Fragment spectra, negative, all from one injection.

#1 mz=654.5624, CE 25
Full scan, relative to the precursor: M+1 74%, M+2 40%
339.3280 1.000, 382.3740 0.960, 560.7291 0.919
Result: The ion is C40H77ClNO3-. Another ion of the same compound would help confirm this. RT = 13.0 min

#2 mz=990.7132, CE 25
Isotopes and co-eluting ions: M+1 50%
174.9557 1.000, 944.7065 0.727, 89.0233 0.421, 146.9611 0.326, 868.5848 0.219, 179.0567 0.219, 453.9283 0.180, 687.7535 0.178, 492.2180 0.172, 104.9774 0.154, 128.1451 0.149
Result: The ion is C53H100NO15-. Much of the strong signal is not assigned to this ion. RT = 12.9 min

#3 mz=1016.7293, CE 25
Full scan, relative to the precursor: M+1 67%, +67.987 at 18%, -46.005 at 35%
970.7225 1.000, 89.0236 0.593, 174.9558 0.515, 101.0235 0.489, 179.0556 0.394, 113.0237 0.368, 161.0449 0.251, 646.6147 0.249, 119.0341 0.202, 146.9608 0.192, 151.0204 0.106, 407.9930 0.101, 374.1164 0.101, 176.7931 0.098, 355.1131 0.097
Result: The ion is C55H102NO15-. RT = 13.0 min

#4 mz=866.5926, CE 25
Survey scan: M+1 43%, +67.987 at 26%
281.2495 1.000 (C18H33O2-), 309.2807 0.729 (C20H37O2-), 798.6039 0.546, 337.3136 0.408, 866.5970 0.198 (C46H86NNaO10P- (precursor)), 253.2186 0.110 (C16H29O2-), 140.0124 0.051, 168.0428 0.050, 255.8763 0.044, 204.1264 0.041
Result: Tentatively the lipid PE 40:2 (C45H86NO8P, [M-H+HCOONa]-). Another ion of the same compound would help confirm this. RT = 13.0 min

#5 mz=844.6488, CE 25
757.5776 1.000 (C43H82O8P- loss of C4H9NO), 335.2973 0.995 (C22H39O2-), 784.6262 0.900 (C45H87NO7P- loss of C2H4O2), 339.3278 0.870 (C22H43O2-), 152.9955 0.742 (C3H6O5P-), 281.2500 0.586 (C18H33O2-), 367.3592 0.538 (C24H47O2-), 78.9581 0.426, 475.3220 0.397 (C25H48O6P-), 307.2668 0.385, 503.3537 0.295 (C27H52O6P-), 253.2181 0.270 (C16H29O2-), 279.2336 0.227 (C18H31O2-), 493.3325 0.202 (C25H50O7P-), 337.3126 0.187 (C22H41O2-), 419.2606 0.161 (C28H35O3-), 309.2828 0.157, 283.2642 0.148 (C18H35O2-), 422.4014 0.109 (C27H52NO2-), 389.2120 0.107 (C19H34O6P-), 450.8065 0.098, 119.0347 0.089 (C4H7O4-)
Result: Likely formula C46H90NO7P ([M+HCOO]-, ion C47H91NO9P-). Likely class: Glycerophospholipids. A better scan would help confirm this. The spectrum may be mixed. RT = 13.0 min

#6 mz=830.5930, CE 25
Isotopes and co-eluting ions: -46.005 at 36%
281.2499 1.000 (C18H33O2-), 770.5859 0.257 (C44H83O8P-•), 355.2663 0.211 (C24H35O2-), 771.6440 0.193, 301.9023 0.115, 830.6053 0.072, 168.0421 0.071, 295.2655 0.070 (C19H35O2-), 492.3510 0.055, 309.2829 0.050, 253.2184 0.045 (C16H29O2-), 506.3240 0.041, 281.2839 0.037, 161.9887 0.034, 229.0847 0.032, 533.0243 0.031
Result: Tentative composition C45H85NO10P-. Likely class: Glycerophospholipids. RT = 12.9 min

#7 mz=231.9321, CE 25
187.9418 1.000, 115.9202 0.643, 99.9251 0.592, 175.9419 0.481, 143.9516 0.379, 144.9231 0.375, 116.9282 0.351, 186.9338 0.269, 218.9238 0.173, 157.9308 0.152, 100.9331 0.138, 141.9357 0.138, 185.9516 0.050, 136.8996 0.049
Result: Reads as inorganic or metal-containing ion. RT = 13.0 min

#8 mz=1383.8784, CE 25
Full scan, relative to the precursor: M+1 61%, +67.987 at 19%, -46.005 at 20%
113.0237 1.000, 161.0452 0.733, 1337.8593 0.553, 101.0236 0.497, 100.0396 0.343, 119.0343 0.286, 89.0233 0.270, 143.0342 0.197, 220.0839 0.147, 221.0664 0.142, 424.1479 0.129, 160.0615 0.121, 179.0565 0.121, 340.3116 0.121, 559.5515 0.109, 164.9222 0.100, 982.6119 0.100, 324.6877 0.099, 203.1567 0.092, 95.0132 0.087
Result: The ion is C69H127N2O25-. RT = 13.1 min

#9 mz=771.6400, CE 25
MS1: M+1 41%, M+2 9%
771.6412 1.000 (C44H88N2O6P- (precursor)), 168.0429 0.360 (C4H11NO4P-), 78.9582 0.150, 281.2493 0.026 (C18H33O2-), 140.0108 0.016, 282.2522 0.016, 309.2801 0.015 (C20H37O2-), 283.2659 0.009, 307.2656 0.007
Result: Likely formula C44H89N2O6P ([M-H]-, ion C44H88N2O6P-). Likely class: Sphingolipids. RT = 13.0 min

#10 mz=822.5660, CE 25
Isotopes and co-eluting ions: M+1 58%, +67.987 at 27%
307.2652 1.000 (C20H35O2-), 754.5754 0.316, 335.2961 0.288 (C22H39O2-), 303.2333 0.184 (C20H31O2-), 305.2496 0.165 (C20H33O2-), 772.6432 0.135, 464.3199 0.087, 337.3119 0.083 (C22H41O2-), 281.2494 0.056 (C18H33O2-), 613.8721 0.041, 640.1608 0.041, 688.4146 0.039, 606.2053 0.038, 309.2839 0.037, 222.8968 0.036, 743.1905 0.035, 153.0265 0.034, 267.8639 0.034, 76.0726 0.033, 110.0220 0.033, 199.8767 0.033
Result: Tentatively the lipid PE O-38:3 (C43H82NO7P, [M-H+HCOONa]-). Another ion of the same compound would help confirm this. RT = 13.0 min

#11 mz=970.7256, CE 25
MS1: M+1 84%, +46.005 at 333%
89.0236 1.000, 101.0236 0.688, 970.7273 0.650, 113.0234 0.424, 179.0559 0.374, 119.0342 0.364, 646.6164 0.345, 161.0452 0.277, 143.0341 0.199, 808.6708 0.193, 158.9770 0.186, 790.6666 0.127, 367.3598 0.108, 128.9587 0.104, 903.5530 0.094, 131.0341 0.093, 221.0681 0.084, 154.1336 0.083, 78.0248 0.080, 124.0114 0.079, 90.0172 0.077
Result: The ion is C54H100NO13-. RT = 13.0 min

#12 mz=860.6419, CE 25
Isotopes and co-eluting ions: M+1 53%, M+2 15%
800.6592 1.000, 281.2497 0.651 (C18H33O2-), 337.3131 0.212 (C22H41O2-), 311.2968 0.205 (C20H39O2-), 309.2810 0.199 (C20H37O2-), 168.0430 0.171 (C4H11NO4P-), 255.2339 0.167 (C16H31O2-), 253.2183 0.136 (C16H29O2-), 799.6635 0.096, 78.9581 0.084, 283.2664 0.080, 798.6542 0.068, 169.0462 0.042, 536.3776 0.030, 339.3268 0.030, 170.0470 0.027, 112.9848 0.022
Result: The ion is C47H91NO10P-. RT = 13.0 min

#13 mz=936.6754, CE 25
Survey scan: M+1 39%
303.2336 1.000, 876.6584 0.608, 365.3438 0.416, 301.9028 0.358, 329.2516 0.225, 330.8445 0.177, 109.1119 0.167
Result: The ion is C53H95NO10P-. A better scan would help confirm this. RT = 12.9 min

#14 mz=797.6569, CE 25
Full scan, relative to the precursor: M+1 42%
797.6573 1.000 (C46H90N2O6P- (precursor)), 168.0429 0.383 (C4H11NO4P-), 78.9582 0.150, 281.2496 0.012
Result: Probably SM 41:2;O2, C46H91N2O6P, as [M-H]-. RT = 13.0 min

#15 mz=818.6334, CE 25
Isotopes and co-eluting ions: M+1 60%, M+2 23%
281.2495 1.000 (C18H33O2-), 758.6028 0.473, 303.2340 0.234 (C20H31O2-), 301.9487 0.128, 309.2802 0.119 (C20H37O2-), 255.2316 0.076, 303.3620 0.070, 789.5482 0.069, 786.1843 0.068, 334.0065 0.066, 394.3923 0.062
Result: Probably HexCer 40:1;O2, C46H89NO8, as [M+Cl]-. Another ion of the same compound would help confirm this. RT = 13.1 min

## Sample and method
Organism: Homo sapiens
MS platform: ABI Sciex 6600 TripleTOF
Sample: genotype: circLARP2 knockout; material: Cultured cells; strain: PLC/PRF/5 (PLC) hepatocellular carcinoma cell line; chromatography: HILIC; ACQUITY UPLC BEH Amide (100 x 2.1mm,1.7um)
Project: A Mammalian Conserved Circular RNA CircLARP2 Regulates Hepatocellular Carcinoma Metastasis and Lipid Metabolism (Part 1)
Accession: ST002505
